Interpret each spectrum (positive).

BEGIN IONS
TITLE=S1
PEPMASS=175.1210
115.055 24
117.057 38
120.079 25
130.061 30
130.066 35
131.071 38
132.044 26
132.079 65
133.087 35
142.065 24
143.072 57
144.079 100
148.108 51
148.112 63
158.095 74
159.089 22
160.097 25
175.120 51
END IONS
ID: Mass differences fit NH3 to 158.095, CH5N to 144.079. Retention 1.9 min. Collision energy 15.

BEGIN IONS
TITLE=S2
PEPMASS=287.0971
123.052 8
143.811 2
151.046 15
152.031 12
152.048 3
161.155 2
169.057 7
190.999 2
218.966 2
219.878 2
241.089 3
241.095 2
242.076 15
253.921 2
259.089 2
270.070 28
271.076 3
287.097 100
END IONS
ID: Mass differences fit NH3 to 270.070, CH3NO to 242.076. Formula candidates: C8H16N4NaO6+ 0.46. Retention 2.3 min. Collision energy 15.

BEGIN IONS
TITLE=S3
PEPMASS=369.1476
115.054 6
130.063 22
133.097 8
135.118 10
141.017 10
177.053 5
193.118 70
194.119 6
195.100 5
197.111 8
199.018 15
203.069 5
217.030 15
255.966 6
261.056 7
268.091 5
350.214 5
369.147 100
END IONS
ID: Mass differences fit C6H8O6 to 193.118. Fragments with one fitting formula: 135.118 C10H15+. Retention 2.6 min. Collision energy 15.

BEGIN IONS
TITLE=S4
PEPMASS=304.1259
103.052 4
115.051 3
128.051 2
130.048 13
130.064 100 C9H8N+ (C6H10N2O4 lost)
131.068 4
158.058 2
168.078 3
END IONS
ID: Tentatively indol-3-ylacetylglutamine, NC(=O)CCC(NC(=O)Cc1c[nH]c2ccccc12)C(=O)O (C15H17N3O4, [M+H]+). Class: Carboxylic acids and derivatives. Confidence 0.69. Retention 2.4 min. Collision energy 15.
Possible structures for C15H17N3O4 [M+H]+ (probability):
indol-3-ylacetylglutamine, NC(=O)CCC(NC(=O)Cc1c[nH]c2ccccc12)C(=O)O, p=0.69
not listed, p=0.31

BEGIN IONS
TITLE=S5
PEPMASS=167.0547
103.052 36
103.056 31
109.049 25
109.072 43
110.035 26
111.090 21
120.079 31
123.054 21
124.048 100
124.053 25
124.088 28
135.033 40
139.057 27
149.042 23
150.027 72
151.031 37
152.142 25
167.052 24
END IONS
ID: Ion formula C6H7N4O2+; adduct and structure open. A better scan would help confirm this. Much of the strong signal is not assigned to this ion. Retention 1.6 min. Collision energy 15.

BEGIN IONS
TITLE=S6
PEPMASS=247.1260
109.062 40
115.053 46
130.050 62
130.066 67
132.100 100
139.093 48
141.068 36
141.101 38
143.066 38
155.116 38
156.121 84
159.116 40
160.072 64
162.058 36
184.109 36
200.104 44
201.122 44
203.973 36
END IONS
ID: Mass differences fit CH2O2 to 201.122. Fragments with one fitting formula: 130.066 C9H8N+. Retention 2.0 min. Collision energy 15.

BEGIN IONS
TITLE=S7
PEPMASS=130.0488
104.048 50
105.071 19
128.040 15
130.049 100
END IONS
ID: Best ion formula, uncertain: C5H8NO3+. Confidence 0.60. Retention 2.3 min. Collision energy 15.

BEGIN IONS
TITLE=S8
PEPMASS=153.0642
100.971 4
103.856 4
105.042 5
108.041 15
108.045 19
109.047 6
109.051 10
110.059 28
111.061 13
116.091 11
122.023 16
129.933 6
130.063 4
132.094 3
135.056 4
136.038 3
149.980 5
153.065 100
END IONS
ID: Mass differences fit NH3 to 136.038, CH5N to 122.023, HNCO to 110.059. Retention 1.5 min. Collision energy 15.

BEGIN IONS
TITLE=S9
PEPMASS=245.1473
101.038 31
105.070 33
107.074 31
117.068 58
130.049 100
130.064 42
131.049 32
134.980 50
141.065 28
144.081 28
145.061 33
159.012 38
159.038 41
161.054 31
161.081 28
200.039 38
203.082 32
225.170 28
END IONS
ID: Best ion formula, uncertain: C11H21N2O4+. This ion alone may not settle the call. Much of the strong signal is not assigned to this ion. Retention 2.7 min. Collision energy 15.

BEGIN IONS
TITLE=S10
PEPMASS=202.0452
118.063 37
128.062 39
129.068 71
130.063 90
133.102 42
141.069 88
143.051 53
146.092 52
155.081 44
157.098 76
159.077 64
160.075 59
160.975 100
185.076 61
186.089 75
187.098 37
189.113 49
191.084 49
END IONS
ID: No annotation. Retention 2.4 min. Collision energy 15.

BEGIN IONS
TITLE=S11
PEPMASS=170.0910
100.075 100 C5H10NO+ (C2H2N2O lost)
103.053 7
110.033 13
118.920 7
120.035 10
124.085 23
130.059 7
143.085 17
144.079 7
150.027 13
152.010 27
156.060 8
170.092 10 C7H12N3O2+ (precursor)
END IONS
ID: Likely formula C7H11N3O2 ([M+H]+, ion C7H12N3O2+). A better scan would help confirm this. Confidence 0.89. Retention 1.2 min. Collision energy 15.
Possible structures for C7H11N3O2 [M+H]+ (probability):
c1nc(CN2CCOCC2)no1 (in silico), p=0.07
1-(1,2,4-oxadiazol-3-ylmethyl)pyrrolidin-3-ol, OC1CCN(Cc2ncon2)C1, p=0.04
not listed, p=0.89

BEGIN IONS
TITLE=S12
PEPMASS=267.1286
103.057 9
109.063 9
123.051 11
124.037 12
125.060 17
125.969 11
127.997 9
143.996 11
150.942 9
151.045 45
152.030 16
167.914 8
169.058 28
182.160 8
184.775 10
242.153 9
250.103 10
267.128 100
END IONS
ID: Mass differences fit NH3 to 250.103. Retention 2.6 min. Collision energy 15.

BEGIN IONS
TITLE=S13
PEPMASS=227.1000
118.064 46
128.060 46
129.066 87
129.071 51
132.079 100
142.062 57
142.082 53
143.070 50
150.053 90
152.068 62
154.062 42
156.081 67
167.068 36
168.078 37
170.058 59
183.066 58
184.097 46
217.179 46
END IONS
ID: Mass differences fit C2H5NO2 to 152.068. Retention 1.8 min. Collision energy 15.

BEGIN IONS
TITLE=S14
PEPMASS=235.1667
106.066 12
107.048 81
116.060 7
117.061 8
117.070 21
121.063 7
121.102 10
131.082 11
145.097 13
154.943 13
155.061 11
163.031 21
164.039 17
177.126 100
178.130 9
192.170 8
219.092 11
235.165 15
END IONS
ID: No confident match or formula. Retention 2.8 min. Collision energy 15.

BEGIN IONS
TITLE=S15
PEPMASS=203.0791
103.053 6
128.049 5 C9H6N+ (C2H5NO2 lost)
130.064 100 C9H8N+ (C2H3NO2 lost)
131.067 4
132.043 2
134.059 4 C8H8NO+ (C3H3NO lost)
156.068 2
157.075 25
158.083 3
203.079 3
END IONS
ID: Likely formula C11H10N2O2 ([M+H]+, ion C11H11N2O2+). Confidence 0.88. Retention 1.6 min. Collision energy 15.
Possible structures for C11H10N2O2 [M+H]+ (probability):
Imino-tryptophan, N=C(Cc1c[nH]c2ccccc12)C(=O)O, p=0.09
2-(1H-1,4-benzodiazepin-3-yl)acetic acid, O=C(O)CC1=CNc2ccccc2C=N1, p=0.03
not listed, p=0.88

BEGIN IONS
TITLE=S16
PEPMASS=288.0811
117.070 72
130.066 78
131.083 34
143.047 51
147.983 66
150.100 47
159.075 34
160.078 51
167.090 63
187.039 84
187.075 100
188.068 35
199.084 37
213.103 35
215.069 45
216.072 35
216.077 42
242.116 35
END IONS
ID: Fragments with one fitting formula: 130.066 C9H8N+. Retention 2.7 min. Collision energy 15.

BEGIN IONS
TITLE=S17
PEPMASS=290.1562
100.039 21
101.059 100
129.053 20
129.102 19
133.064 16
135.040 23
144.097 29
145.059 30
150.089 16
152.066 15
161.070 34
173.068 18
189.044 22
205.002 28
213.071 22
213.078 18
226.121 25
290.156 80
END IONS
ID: Mass differences fit C6H10O4 to 144.097. Retention 1.7 min. Collision energy 15.

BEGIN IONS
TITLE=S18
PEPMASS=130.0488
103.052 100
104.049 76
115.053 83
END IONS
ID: Best ion formula, uncertain: C5H8NO3+. A better scan would help confirm this. Much of the strong signal is not assigned to this ion. Retention 2.6 min. Collision energy 15.

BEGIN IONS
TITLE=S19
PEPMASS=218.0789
104.048 42 C5H7NNa+ (C5H6O3 lost)
106.066 21 C7H8N+ (C3H5NaO3 lost)
110.057 19 C4H9NNaO+ (C6H4O2 lost)
113.078 15
114.946 15
115.051 23
119.035 19
130.039 18
130.064 100 C7H9NNa+ (C3H4O3 lost)
131.075 33
132.043 99
136.933 36
144.079 50 C8H11NNa+ (C2H2O3 lost)
158.056 19
174.088 29 C9H13NNaO+ (CO2 lost)
174.097 21
175.086 30
218.078 94 C10H13NNaO3+ (precursor)
END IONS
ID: Best ion formula, uncertain: C10H13NNaO3+. Confidence 0.69. Retention 1.5 min. Collision energy 15.
Possible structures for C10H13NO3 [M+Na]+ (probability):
Buramate, O=C(NCc1ccccc1)OCCO, p=0.30
not listed, p=0.70

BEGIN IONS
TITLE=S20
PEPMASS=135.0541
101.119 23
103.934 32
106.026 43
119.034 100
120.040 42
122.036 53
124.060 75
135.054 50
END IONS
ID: Ion formula C7H7N2O+; adduct and structure open. A better scan would help confirm this. Much of the strong signal is not assigned to this ion. Retention 2.1 min. Collision energy 15.

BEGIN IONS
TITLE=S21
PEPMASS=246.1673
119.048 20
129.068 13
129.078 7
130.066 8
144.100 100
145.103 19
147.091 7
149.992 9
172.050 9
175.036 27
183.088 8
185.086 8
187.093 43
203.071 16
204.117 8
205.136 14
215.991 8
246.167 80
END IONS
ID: Mass differences fit C3H9N to 187.093. Retention 2.2 min. Collision energy 15.

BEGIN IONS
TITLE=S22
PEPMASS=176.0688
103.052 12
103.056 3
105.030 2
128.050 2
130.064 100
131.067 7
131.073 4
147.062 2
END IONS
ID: Best ion formula, uncertain: C10H10NO2+. A better scan would help confirm this. Retention 2.8 min. Collision energy 15.

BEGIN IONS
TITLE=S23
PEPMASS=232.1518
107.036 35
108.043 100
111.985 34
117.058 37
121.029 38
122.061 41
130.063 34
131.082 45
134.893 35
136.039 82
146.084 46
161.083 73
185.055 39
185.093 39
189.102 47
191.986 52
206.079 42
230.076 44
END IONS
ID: Unknown. Retention 2.0 min. Collision energy 15.

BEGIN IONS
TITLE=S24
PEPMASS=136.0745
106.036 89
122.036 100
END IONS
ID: Best ion formula, uncertain: C8H10NO+. Possibly formed in the source. Much of the strong signal is not assigned to this ion. Retention 2.3 min. Collision energy 15.

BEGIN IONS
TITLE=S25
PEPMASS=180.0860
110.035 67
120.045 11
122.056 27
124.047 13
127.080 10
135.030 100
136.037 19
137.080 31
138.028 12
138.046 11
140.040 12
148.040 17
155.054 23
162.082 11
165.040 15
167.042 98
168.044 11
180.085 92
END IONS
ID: Mass differences fit HNCO to 137.080, C2H7N to 135.030. Retention 1.6 min. Collision energy 15.

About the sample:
Mass spectrometer: Waters SYNAPT G2-S
